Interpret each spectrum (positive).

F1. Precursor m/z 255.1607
intense: 227.126 [C12H19O4+]
moderate: 97.099 / 117.067 / 119.080 / 128.115 / 135.123 / 145.100 [C11H13+] / 154.130 / 163.099 / 164.119 / 167.083 / 170.082 / 179.137 / 181.124 / 181.160 [C12H21O+] / 209.117 [C12H17O3+] / 219.181 / 228.129 / 237.217 / 239.142 / 255.157 [C14H23O4+ precursor]
faint: 113.135 / 131.085 [C10H11+] / 136.126 / 176.983 / 198.058 / 214.215
Best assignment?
Tentative composition C14H23O4+. This scan alone may not settle the call. (p = 0.78). It comes off at 297 s.
Candidates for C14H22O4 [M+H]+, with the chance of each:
ethyl 2-hydroxy-4-oxo-6-pentylcyclohex-2-ene-1-carboxylate, CCCCCC1CC(=O)C=C(O)C1C(=O)OCC 4%
CCOC(=O)CC1(C)CCC2C1C(=O)OC2(C)C 3%
CCCC12CCC(O1)C(C)(C(=O)OCC)C(=O)C2 3%
something else 90%

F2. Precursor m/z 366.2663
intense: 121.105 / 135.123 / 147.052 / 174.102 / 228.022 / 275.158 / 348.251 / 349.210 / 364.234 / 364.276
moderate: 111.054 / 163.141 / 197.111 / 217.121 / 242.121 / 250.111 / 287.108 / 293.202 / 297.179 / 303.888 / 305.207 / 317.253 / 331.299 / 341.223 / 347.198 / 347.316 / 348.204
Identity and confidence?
Tentative composition C21H36NO4+. This scan alone may not settle the call. It comes off at 304 s.

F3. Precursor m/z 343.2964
intense: 240.232 [C15H30NO+]
moderate: 123.111 / 125.094 / 163.057 / 163.086 / 173.118 / 175.105 / 181.107 / 183.133 / 241.240 / 250.178 / 267.131 / 271.102 / 291.177 / 306.046 / 309.214 / 339.230 / 341.237 / 343.299 [C19H39N2O3+ precursor]
faint: 99.079 [C6H11O+] / 183.100 [C10H15O3+]
Best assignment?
Tentative composition C19H39N2O3+. Likely class: Carboxylic acids and derivatives. (p = 0.90). It comes off at 301 s.

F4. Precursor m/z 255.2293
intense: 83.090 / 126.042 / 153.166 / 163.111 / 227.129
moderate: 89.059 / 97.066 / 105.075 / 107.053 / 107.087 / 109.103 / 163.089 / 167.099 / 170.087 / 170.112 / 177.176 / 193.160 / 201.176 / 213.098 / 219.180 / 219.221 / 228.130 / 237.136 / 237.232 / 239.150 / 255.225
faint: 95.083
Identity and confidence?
Tentative composition C16H31O2+. This scan alone may not settle the call. Much of the strong signal is not assigned to this ion. It comes off at 296 s.

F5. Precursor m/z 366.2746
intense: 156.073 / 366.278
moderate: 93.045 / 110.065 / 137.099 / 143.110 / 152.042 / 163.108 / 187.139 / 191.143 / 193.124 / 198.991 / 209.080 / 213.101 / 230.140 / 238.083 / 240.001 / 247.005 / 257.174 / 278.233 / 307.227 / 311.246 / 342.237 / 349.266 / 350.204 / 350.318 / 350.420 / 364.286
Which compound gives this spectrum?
Tentative composition C20H36N3O3+. This scan alone may not settle the call. It comes off at 307 s.

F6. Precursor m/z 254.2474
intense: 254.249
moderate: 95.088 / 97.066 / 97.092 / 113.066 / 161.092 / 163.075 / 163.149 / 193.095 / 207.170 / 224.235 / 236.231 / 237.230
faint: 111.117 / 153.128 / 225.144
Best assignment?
Tentative composition C16H32NO+. It comes off at 302 s.

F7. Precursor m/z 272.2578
intense: 254.248 [C16H32NO+]
moderate: 255.250 / 272.256 [C16H34NO2+ precursor]
faint: 109.100 [C8H13+] / 237.191
Best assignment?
Ion C16H34NO2+, likely [M+H]+ of C16H33NO2; structure open. This scan alone may not settle the call. (p = 0.92). It comes off at 302 s.

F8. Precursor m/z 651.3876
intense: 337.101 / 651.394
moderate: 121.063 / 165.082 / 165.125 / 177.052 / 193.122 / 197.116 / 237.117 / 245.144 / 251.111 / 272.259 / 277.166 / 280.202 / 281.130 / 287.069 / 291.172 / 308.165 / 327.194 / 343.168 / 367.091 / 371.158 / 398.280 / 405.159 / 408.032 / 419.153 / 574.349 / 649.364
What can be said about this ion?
Tentative composition C30H60NaO13+. This ion alone may not settle the call. It comes off at 302 s.

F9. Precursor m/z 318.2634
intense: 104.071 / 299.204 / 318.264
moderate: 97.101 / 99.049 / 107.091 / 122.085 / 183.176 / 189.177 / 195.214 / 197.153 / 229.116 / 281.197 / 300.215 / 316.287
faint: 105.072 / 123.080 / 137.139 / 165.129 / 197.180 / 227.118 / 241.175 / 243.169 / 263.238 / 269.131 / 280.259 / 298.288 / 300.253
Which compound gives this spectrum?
Tentative composition C17H36NO4+. It comes off at 306 s.

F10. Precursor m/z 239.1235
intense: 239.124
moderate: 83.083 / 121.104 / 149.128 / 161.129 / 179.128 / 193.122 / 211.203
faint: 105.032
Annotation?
Tentative composition C11H20NaO4+. This scan alone may not settle the call. It comes off at 293 s.

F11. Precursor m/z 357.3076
intense: 254.247 [C16H32NO+]
moderate: 197.179 / 255.252
faint: 290.118
What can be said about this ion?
Tentative composition C20H41N2O3+. This scan alone may not settle the call. (p = 0.82). It comes off at 297 s.
Candidates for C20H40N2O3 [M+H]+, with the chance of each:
carboxymethyl-dimethyl-[3-(tridecanoylamino)propyl]azanium, CCCCCCCCCCCCC(=O)NCCC[N+](C)(C)CC(=O)[O-] 13%
CCCCCCCCCCCCCC(=O)NCC[N+](C)(C)CC(=O)[O-] (in silico) 4%
something else 83%

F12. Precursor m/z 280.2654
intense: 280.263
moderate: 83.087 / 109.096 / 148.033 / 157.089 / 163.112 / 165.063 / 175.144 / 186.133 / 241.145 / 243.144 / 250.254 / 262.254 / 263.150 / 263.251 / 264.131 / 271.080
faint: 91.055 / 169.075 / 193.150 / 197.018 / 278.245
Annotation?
Tentative composition C18H34NO+. This scan alone may not settle the call. It comes off at 298 s.

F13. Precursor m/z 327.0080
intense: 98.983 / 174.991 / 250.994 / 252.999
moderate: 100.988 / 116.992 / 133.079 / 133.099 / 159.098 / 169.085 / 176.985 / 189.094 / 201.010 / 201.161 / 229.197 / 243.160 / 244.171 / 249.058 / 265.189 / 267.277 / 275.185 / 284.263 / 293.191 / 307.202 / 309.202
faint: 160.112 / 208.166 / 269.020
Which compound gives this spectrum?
[M+H]+ of C9H18Cl3O4P; best candidate, uncertain: Tris(1-chloro-2-propyl)phosphate, CC(CCl)OP(=O)(OC(C)CCl)OC(C)CCl. Likely class: Organic phosphoric acids and derivatives. (p = 0.52). It comes off at 297 s.
Candidates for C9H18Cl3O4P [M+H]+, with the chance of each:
Tris(1-chloro-2-propyl)phosphate, CC(CCl)OP(=O)(OC(C)CCl)OC(C)CCl 52%
Tris(2-chloropropyl) phosphate, CC(Cl)COP(=O)(OCC(C)Cl)OCC(C)Cl 6%
Tris(3-chloropropyl) phosphate, O=P(OCCCCl)(OCCCCl)OCCCCl 4%
1-chloropropan-2-yl bis(3-chloropropyl) phosphate, CC(CCl)OP(=O)(OCCCCl)OCCCCl 3%
something else 35%

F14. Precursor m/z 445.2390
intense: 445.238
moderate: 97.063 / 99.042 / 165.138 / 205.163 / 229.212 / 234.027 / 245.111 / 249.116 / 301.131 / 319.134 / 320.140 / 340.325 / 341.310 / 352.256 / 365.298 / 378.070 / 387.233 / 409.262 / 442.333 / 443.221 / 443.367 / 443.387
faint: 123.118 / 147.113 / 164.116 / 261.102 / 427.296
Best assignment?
The ion is C20H38NaO9+. This scan alone may not settle the call. It comes off at 299 s.

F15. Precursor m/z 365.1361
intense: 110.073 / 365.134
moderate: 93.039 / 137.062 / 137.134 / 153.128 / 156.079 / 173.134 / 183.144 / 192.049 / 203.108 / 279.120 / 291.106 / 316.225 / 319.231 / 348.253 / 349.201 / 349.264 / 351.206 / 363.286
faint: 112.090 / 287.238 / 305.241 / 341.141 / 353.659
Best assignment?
Tentative composition C20H22NaO5+. This ion alone may not settle the call. It comes off at 305 s.

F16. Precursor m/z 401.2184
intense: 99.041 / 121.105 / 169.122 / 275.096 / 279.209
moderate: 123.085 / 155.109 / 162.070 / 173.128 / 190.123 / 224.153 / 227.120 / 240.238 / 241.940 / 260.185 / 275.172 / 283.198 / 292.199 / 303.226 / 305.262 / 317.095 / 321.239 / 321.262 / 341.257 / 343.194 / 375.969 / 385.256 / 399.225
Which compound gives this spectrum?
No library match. Formula: undetermined. Losses from the precursor: SO3 to 321.262. It comes off at 298 s.

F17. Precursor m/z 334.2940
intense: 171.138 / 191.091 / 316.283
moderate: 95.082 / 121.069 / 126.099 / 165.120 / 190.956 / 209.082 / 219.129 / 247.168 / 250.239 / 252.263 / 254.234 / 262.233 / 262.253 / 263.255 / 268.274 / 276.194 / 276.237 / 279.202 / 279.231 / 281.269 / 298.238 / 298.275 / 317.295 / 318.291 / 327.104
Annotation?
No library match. Formula: undetermined. Losses from the precursor: H2O to 316.283, 2 H2O to 298.275. It comes off at 295 s.

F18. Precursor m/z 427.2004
intense: 225.009 / 287.043 [C8H15O9S+]
moderate: 90.060 / 99.043 [C5H7O2+] / 107.071 [C4H11O3+] / 133.087 [C6H13O3+] / 141.163 [C10H21+] / 143.033 [C6H7O4+] / 145.055 / 159.119 [C9H19S+] / 198.998 / 207.004 / 226.014 / 227.014 / 229.226 / 247.226 [C14H31O3+] / 269.033 [C8H13O8S+] / 288.049 / 327.215 [C18H31O5+] / 425.234 / 425.266
faint: 171.137 [C10H19O2+] / 225.115 [C9H21O4S+] / 410.209
Best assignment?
Ion C18H35O9S+, likely [M+H]+ of C18H34O9S; structure open. Likely class: Fatty Acyls. (p = 0.93). It comes off at 306 s.
Candidates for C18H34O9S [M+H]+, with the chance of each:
CCCCCCCCCCOCCOCCOC(=O)CC(C(=O)O)S(=O)(=O)O (in silico) 9%
CCCCCCCCCCOCCOCCOC(=O)C(CC(=O)O)S(=O)(=O)O (in silico) 9%
something else 82%

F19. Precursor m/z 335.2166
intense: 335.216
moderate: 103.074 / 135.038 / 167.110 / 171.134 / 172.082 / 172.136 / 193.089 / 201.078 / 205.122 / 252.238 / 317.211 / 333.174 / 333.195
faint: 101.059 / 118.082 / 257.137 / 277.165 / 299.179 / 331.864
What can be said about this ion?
Tentative composition C18H32NaO4+. This scan alone may not settle the call. It comes off at 294 s.

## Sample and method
Organism: Homo sapiens
MS platform: maXis
Preparation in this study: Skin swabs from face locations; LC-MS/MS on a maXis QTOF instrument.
Treatment: Colgate facial cleanser
Material: facial skin swab
Time: day 1, 8 hours after first use
Title: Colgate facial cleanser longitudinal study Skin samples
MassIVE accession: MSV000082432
